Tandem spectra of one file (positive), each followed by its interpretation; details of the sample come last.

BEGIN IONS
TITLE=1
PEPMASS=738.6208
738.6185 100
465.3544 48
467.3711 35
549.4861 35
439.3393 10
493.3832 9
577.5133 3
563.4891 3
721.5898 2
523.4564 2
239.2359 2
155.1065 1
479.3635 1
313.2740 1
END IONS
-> Ion formula probably C44H84NO7+. Observed at 486 s.
Annotated peaks: 738.6185: precursor; 563.4891: C32H67O7+; 549.4861: C35H65O4+; 467.3711: C28H51O5+; 465.3544: C28H49O5+; 439.3393: C26H47O5+

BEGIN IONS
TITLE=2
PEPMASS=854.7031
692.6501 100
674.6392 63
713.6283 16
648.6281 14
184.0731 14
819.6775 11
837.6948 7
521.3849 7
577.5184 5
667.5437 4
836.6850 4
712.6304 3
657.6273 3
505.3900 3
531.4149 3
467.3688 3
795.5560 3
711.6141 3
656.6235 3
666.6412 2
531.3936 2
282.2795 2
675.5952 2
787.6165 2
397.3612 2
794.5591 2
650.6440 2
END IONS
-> C50H96NO9+; most likely C50H95NO9 as [M+H]+. No structure assigned. This scan alone may not settle the call. Observed at 487 s.
Annotated peaks: 819.6775: C50H91O8+ (H2O + NH3 lost); 713.6283: C43H85O7+; 648.6281: C42H82NO3+; 577.5184: C37H69O4+

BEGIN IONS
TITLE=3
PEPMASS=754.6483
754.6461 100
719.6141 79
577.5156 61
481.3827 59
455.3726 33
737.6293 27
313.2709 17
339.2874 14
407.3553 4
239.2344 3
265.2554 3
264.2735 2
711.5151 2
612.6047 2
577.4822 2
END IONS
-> Precursor loses NH3 to 737.6293, H2O + NH3 to 719.6141. No confident formula. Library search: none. Observed at 489 s.

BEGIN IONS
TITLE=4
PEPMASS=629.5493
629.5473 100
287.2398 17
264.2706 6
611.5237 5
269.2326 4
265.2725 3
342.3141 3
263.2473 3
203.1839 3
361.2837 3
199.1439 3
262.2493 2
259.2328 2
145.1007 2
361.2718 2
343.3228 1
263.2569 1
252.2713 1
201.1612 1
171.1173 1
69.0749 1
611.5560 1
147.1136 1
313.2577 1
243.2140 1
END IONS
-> Ion formula probably C41H73O4+. Another ion of the same compound would help confirm this. Observed at 491 s.

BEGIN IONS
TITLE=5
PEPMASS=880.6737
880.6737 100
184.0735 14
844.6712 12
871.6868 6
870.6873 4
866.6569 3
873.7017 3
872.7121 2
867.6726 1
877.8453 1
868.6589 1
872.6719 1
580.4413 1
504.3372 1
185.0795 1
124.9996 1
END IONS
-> Composition C51H95NO8P+; not identified further. Observed at 493 s.

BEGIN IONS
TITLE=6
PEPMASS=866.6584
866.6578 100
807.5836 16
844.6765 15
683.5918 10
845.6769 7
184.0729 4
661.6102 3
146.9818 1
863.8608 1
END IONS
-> Likely the lipid PC 40:1 (C48H94NO8P, [M+Na]+). Observed at 497 s.
Annotated peaks: 866.6578: precursor; 807.5836: C45H85NaO8P+ (C3H9N lost); 146.9818: C2H5NaO4P+

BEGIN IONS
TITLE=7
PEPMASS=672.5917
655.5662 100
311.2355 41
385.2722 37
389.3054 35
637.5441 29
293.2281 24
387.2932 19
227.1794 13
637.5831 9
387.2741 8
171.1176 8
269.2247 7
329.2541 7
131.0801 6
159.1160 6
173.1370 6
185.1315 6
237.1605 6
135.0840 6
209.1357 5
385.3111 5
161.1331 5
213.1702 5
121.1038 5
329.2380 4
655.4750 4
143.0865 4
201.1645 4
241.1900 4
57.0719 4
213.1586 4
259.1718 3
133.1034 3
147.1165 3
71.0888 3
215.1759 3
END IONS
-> Ion formula probably C43H78NO4+. Observed at 511 s.
Annotated peaks: 655.5662: C43H75O4+ (NH3 lost); 389.3054: C25H41O3+; 387.2932: C25H39O3+; 385.3111: C26H41O2+; 311.2355: C22H31O+; 293.2281: C22H29+; 269.2247: C20H29+; 227.1794: C17H23+; 185.1315: C14H17+; 171.1176: C13H15+; 161.1331: C12H17+; 159.1160: C12H15+

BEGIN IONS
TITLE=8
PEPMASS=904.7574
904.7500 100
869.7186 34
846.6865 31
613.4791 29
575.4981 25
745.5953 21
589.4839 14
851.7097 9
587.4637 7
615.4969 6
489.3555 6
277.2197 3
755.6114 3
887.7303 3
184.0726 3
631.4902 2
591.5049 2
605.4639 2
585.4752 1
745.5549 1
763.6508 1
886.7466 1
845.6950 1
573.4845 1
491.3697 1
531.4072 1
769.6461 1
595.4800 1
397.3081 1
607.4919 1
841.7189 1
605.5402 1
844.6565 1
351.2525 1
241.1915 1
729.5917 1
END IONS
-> No confident formula. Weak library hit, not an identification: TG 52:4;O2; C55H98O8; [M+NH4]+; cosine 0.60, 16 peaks. Observed at 513 s.

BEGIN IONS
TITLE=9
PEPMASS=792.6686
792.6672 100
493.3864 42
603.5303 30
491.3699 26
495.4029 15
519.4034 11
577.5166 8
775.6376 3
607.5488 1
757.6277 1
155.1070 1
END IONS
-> Ion formula probably C48H90NO7+. Observed at 516 s.
Annotated peaks: 792.6672: precursor; 603.5303: C39H71O4+; 577.5166: C37H69O4+; 519.4034: C32H55O5+; 495.4029: C30H55O5+; 493.3864: C30H53O5+; 491.3699: C30H51O5+

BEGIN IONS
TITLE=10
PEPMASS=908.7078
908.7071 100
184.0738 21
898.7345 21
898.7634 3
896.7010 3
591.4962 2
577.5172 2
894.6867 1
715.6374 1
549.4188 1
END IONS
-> Ion formula probably C53H99NO8P+. Observed at 520 s.

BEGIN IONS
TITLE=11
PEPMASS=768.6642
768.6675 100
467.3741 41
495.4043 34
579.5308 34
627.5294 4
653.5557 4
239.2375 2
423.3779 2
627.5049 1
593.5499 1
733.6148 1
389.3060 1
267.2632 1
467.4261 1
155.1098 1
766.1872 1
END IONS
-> Ion formula probably C46H90NO7+. Observed at 535 s.
Annotated peaks: 768.6675: precursor; 579.5308: C37H71O4+; 495.4043: C30H55O5+; 467.3741: C28H51O5+; 239.2375: C16H31O+

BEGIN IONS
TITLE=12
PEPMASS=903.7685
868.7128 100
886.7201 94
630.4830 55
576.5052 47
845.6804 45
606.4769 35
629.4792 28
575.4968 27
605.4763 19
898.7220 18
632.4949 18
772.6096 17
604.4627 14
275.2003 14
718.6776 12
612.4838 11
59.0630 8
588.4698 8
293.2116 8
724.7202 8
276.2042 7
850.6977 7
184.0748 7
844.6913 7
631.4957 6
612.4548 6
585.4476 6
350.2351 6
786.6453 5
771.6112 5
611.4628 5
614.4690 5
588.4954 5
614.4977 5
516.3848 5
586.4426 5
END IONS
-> Ion formula probably C55H103N2O7+. Another ion of the same compound would help confirm this. Observed at 535 s.

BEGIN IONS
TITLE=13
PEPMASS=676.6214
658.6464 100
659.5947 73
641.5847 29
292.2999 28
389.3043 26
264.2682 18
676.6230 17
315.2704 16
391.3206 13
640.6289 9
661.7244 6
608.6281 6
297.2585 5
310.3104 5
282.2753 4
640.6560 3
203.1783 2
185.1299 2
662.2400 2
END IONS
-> Composition C43H82NO4+; not identified further. Observed at 537 s.
Annotated peaks: 676.6230: precursor; 659.5947: C43H79O4+ (NH3 lost); 641.5847: C43H77O3+ (H2O + NH3 lost); 391.3206: C25H43O3+; 315.2704: C22H35O+; 310.3104: C20H40NO+; 297.2585: C22H33+; 292.2999: C20H38N+; 264.2682: C18H34N+

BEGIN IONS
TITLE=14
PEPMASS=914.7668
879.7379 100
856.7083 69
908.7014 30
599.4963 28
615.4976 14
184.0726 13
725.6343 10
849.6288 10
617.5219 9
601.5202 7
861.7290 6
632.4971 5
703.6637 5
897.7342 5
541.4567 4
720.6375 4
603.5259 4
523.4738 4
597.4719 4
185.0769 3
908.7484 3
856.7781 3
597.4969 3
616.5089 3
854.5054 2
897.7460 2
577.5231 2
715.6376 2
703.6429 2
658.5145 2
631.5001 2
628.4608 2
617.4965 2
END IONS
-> Ion formula probably C57H102NO7+. What was isolated is the M+2 isotope of that ion. Observed at 538 s.

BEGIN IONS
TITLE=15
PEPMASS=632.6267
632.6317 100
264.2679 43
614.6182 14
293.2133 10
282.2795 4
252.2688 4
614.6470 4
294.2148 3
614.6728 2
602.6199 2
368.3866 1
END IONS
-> Tentatively the lipid Cer 42:1;O2 (C42H83NO3, [M+H-H2O]+). Observed at 542 s.
Annotated peaks: 632.6317: precursor; 602.6199: C41H80NO+ (CH2O lost); 282.2795: C18H36NO+; 264.2679: C18H34N+; 252.2688: C17H34N+

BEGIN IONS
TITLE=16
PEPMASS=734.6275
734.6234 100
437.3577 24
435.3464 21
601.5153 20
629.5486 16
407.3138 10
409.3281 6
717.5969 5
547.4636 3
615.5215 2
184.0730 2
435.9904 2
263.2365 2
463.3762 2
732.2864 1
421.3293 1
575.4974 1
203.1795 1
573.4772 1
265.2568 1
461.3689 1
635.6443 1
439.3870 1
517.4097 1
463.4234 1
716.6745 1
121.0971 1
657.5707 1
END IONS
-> Composition C45H84NO6+; not identified further. Observed at 544 s.
Annotated peaks: 734.6234: precursor; 629.5486: C41H73O4+; 601.5153: C39H69O4+; 463.3762: C29H51O4+; 435.3464: C27H47O4+; 421.3293: C26H45O4+; 407.3138: C25H43O4+; 263.2365: C18H31O+

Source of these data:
Source: Mus musculus
Health: diabetic
Method: positive ion mode
Genotype: db/db diabetic
Material: Sciatic Nerve
Project: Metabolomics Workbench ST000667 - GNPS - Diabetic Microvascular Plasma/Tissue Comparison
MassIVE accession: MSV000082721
